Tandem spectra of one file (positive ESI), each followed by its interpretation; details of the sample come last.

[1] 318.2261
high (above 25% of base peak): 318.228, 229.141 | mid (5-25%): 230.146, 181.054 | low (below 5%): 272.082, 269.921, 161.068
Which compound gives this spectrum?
Tentative formulas, best first: C16H32NO5+ 0.14. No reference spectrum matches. RT = 179 s

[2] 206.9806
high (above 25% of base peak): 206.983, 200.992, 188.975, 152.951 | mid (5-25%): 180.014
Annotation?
Best ion formula, uncertain: C2H9O7P2+. RT = 96 s

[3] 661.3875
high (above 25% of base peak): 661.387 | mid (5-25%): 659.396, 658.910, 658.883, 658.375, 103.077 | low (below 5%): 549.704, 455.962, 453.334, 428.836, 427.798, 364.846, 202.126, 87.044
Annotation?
Fragments with one fitting formula: 87.044 C4H7O2+. No formula scored well. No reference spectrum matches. RT = 265 s

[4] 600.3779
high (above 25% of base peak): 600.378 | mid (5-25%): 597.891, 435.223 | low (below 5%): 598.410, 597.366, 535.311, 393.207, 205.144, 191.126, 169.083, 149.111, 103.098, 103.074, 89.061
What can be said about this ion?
Fragments with one fitting formula: 103.098 C3H11N4+, 89.061 C4H9O2+. No formula scored well. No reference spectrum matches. RT = 343 s

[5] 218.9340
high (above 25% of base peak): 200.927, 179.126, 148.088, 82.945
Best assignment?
Reads as inorganic or metal-containing ion. This scan alone may not settle the call. Confidence 0.71. RT = 594 s

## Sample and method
Organism or sample type: Homo sapiens
MS platform: maXis
Preparation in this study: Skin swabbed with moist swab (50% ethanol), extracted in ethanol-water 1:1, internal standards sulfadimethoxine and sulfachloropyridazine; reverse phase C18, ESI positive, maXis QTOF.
Method: C18 reverse phase, ESI positive, maXis
Extract: ethanol-water 1:1
Clinical group: healthy
Material: facial skin swab
Data set: Shiseido skin samples
